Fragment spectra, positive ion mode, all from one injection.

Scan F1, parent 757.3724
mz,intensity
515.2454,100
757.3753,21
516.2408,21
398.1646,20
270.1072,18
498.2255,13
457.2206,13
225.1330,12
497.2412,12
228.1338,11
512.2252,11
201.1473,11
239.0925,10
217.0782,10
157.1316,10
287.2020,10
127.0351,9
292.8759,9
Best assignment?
No formula scored well. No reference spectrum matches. It comes off at 196 s.

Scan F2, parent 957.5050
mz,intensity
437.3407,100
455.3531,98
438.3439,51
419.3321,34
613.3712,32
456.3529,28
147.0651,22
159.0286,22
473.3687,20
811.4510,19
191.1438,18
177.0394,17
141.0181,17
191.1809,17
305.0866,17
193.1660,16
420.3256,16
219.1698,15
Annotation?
Losses from the precursor: C6H10O4 to 811.4510. No formula scored well. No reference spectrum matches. It comes off at 297 s.

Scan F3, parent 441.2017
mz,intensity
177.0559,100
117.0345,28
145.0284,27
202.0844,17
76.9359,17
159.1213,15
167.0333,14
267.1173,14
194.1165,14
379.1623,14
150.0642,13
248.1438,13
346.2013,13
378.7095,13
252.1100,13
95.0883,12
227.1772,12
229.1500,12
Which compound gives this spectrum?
Tentative composition C24H29N2O6+. It comes off at 262 s.

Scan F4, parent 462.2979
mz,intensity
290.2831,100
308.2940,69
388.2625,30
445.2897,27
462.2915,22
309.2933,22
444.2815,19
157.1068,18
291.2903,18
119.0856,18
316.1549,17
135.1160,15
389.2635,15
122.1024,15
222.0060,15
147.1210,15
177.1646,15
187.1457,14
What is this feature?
Tentative composition C23H45NO6P+. It comes off at 401 s.

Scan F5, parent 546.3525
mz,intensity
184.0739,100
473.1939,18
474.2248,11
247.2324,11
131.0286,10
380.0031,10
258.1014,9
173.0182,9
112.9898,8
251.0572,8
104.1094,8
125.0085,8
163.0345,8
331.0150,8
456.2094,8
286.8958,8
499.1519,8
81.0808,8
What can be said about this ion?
Tentative composition C26H54NNaO7P+. Likely class: Glycerophospholipids. (p = 0.69). It comes off at 403 s.

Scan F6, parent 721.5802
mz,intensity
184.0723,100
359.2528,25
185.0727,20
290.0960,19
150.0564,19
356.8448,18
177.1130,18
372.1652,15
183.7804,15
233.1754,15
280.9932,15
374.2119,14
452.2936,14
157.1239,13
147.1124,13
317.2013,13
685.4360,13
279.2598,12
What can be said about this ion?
Tentative composition C39H82N2O7P+. This scan alone may not settle the call. It comes off at 562 s.

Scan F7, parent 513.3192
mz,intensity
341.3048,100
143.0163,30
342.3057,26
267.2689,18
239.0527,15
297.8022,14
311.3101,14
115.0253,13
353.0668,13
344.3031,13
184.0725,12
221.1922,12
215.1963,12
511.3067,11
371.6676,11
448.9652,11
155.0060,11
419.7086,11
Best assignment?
Ion formula C24H50O9P+; adduct and structure open. This scan alone may not settle the call. It comes off at 468 s.

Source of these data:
Sample origin: Mus musculus
Acquired on: maXis
Sample: health: healthy; extract: methanol-water (1:1); method: extraction methanol-water (1:1); C18 positive ESI; sex: female; genotype: germ free
Project: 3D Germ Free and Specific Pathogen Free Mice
